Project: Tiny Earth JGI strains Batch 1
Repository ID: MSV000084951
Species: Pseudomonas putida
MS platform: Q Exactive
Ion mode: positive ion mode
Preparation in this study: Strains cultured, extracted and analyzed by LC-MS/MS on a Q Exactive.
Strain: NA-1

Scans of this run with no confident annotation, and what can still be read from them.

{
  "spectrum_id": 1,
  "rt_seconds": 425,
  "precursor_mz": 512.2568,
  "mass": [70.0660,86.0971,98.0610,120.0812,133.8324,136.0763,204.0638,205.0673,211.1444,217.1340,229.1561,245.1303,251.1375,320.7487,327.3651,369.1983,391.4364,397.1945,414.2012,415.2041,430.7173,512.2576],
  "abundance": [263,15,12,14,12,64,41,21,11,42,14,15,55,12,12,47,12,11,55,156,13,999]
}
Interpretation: Likely formula C25H36N4O6 ([M+Na]+, ion C25H36N4NaO6+). Likely class: Polypeptides. The selected precursor is its M+1 isotope peak.

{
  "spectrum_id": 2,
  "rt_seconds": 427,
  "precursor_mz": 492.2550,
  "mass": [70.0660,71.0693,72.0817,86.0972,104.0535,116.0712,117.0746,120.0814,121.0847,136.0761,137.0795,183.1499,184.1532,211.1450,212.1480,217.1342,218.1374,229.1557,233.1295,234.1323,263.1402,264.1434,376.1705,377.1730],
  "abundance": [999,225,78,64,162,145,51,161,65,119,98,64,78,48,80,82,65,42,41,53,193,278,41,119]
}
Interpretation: Likely formula C24H34N4O7 ([M+H]+, ion C24H35N4O7+). The selected precursor is its M+1 isotope peak.

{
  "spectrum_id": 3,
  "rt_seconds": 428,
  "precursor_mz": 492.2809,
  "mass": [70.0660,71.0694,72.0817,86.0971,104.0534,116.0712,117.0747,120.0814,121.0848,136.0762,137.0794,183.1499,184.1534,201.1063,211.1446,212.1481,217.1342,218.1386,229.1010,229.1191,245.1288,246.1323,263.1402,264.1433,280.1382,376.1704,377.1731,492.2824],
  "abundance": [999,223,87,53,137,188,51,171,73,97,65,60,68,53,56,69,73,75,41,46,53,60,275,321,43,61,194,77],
  "assignment": ["C4H8N+","","C4H10N+","C5H12N+","","C5H10NO2+","","C8H10N+","","C8H10NO+","","C10H19N2O+","C6H19N5Na+","","C11H19N2O2+","","C13H17N2O+","C9H17N5Na+","","C10H17N2O4+","C14H17N2O2+","C9H21NNaO5+","C14H19N2O3+","C10H19N5NaO2+","","","","precursor"]
}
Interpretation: Ion formula probably C22H39N5NaO6+. The call may need more than this one scan.

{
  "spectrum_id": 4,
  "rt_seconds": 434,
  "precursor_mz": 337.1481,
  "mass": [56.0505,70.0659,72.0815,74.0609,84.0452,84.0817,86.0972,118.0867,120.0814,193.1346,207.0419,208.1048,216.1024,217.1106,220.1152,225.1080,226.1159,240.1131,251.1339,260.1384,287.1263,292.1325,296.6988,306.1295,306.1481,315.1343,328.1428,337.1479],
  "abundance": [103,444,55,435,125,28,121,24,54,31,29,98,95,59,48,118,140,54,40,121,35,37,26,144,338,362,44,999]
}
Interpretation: Neutral losses: C5H7NO3 to 208.1048. By mass alone: 120.0814 C8H10N+, 118.0867 C5H12NO2+, 86.0972 C5H12N+, 84.0452 C4H6NO+, 72.0815 C4H10N+, 70.0659 C4H8N+. No confident formula. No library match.

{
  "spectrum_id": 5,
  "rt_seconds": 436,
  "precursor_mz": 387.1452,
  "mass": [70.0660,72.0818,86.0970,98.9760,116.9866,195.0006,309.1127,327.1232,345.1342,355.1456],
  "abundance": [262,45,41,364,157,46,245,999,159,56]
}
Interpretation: Neutral losses: C2H2O to 345.1342, C2H4O2 to 327.1232. No confident formula. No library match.

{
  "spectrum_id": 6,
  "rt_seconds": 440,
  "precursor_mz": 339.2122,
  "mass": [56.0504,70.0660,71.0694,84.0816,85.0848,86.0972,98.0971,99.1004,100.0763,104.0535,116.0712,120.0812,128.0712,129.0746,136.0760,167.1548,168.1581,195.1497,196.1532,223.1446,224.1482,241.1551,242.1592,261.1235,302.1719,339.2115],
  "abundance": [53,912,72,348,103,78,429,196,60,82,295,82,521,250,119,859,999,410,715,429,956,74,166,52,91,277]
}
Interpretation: By mass alone: 167.1548 C10H19N2+, 136.0760 C8H10NO+, 128.0712 C6H10NO2+, 120.0812 C8H10N+, 116.0712 C5H10NO2+, 100.0763 C5H10NO+, 98.0971 C6H12N+, 86.0972 C5H12N+, 84.0816 C5H10N+. No confident formula. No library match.

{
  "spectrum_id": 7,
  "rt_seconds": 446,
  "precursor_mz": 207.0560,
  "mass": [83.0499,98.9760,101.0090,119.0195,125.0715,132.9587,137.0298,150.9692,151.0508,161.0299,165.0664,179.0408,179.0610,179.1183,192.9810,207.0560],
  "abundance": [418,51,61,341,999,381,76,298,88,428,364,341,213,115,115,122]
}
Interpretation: Ion formula probably C13H7N2O+. Some main peaks are unassigned, so the spectrum may be mixed.

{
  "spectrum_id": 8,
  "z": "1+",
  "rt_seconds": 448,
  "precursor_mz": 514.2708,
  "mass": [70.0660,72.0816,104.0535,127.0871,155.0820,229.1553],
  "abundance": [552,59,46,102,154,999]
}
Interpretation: By mass alone: 155.0820 C7H11N2O2+, 127.0871 C6H11N2O+, 72.0816 C4H10N+. No confident formula. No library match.

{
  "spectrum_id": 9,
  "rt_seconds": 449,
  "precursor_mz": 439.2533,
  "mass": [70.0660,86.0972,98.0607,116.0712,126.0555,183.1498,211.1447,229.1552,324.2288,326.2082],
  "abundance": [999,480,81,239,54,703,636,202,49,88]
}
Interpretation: By mass alone: 126.0555 C6H8NO2+, 116.0712 C5H10NO2+, 98.0607 C5H8NO+, 86.0972 C5H12N+. No confident formula. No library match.

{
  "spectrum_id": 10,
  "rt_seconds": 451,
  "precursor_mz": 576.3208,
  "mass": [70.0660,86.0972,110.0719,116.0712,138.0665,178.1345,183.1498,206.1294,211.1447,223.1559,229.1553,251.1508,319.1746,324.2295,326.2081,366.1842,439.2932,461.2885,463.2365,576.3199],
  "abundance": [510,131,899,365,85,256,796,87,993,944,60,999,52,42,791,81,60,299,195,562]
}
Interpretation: Ion formula probably C26H44N6NaO7+. The selected precursor is its M+1 isotope peak.

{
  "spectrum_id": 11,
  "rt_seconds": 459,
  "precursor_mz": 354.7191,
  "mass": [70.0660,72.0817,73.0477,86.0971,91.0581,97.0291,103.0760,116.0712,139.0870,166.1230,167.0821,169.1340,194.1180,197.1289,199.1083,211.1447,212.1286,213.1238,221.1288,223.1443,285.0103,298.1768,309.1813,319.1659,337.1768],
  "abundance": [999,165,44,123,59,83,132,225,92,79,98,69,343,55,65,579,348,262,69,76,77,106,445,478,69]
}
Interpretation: By mass alone: 139.0870 C7H11N2O+, 116.0712 C5H10NO2+, 103.0760 C5H11O2+, 97.0291 C5H5O2+, 86.0971 C5H12N+. No confident formula. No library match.

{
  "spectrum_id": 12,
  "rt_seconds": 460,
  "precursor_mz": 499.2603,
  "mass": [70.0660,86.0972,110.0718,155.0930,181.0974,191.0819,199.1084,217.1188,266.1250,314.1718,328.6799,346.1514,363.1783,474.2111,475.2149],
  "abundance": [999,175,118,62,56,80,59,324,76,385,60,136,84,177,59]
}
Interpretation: By mass alone: 155.0930 C6H11N4O+, 110.0718 C5H8N3+, 86.0972 C5H12N+. No confident formula. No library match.

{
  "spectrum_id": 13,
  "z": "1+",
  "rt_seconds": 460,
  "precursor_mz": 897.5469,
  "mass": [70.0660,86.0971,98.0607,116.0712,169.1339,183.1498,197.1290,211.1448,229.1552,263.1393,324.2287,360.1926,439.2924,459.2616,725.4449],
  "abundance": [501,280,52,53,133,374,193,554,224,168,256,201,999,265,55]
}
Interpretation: By mass alone: 169.1339 C9H17N2O+, 116.0712 C5H10NO2+, 98.0607 C5H8NO+, 86.0971 C5H12N+. No confident formula. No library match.

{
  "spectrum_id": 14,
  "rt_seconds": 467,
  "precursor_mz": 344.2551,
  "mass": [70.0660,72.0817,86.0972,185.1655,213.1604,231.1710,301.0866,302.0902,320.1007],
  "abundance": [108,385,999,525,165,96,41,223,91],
  "assignment": ["C4H8N+","C4H10N+","C5H12N+","C10H21N2O+ loss of C7H13NO3","C11H21N2O2+ loss of C6H13NO2","C11H23N2O3+ loss of C6H11NO","","",""]
}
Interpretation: Tentatively Val-Leu-Ile, CCC(C)C(NC(=O)C(CC(C)C)NC(=O)C(N)C(C)C)C(=O)O or a related isomer (C17H33N3O4, [M+H]+). Likely class: Polypeptides.
Chance of each structure for C17H33N3O4 [M+H]+: Val-Ile-Ile, CCC(C)C(NC(=O)C(NC(=O)C(N)C(C)C)C(C)CC)C(=O)O, p=0.06 | Val-Ile-Leu, CCC(C)C(NC(=O)C(N)C(C)C)C(=O)NC(CC(C)C)C(=O)O, p=0.04 | Val-Leu-Ile, CCC(C)C(NC(=O)C(CC(C)C)NC(=O)C(N)C(C)C)C(=O)O, p=0.03 | not listed, p=0.87

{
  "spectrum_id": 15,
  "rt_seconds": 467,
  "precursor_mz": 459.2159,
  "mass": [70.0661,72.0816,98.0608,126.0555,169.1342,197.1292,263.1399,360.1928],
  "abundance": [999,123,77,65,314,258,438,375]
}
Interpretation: By mass alone: 169.1342 C9H17N2O+, 126.0555 C6H8NO2+, 98.0608 C5H8NO+. No confident formula. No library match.

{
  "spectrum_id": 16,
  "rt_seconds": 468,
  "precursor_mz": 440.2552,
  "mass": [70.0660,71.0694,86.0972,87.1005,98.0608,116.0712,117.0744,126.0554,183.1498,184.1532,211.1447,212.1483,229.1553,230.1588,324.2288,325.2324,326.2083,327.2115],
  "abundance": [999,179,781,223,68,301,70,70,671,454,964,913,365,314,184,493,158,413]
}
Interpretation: By mass alone: 126.0554 C6H8NO2+, 116.0712 C5H10NO2+, 98.0608 C5H8NO+, 86.0972 C5H12N+. No confident formula. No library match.

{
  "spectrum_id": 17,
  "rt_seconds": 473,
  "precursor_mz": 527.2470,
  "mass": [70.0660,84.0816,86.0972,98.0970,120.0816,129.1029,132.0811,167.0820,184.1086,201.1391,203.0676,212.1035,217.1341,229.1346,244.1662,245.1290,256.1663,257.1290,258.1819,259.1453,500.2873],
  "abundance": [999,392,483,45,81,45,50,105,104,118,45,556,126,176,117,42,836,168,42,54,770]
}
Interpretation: By mass alone: 167.0820 C8H11N2O2+, 120.0816 C8H10N+, 86.0972 C5H12N+, 84.0816 C5H10N+. No confident formula. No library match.

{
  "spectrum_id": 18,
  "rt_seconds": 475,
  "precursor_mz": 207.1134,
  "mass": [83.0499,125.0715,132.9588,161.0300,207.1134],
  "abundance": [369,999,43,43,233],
  "assignment": ["C5H7O+ loss of C6H8N2O","C6H9N2O+ loss of C5H6O","","","precursor"]
}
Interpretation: Likely formula C11H14N2O2 ([M+H]+, ion C11H15N2O2+).

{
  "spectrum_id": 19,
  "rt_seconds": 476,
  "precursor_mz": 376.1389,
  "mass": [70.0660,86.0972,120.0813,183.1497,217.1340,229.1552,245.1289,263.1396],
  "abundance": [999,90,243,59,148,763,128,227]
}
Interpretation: By mass alone: 120.0813 C8H10N+, 86.0972 C5H12N+. No confident formula. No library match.
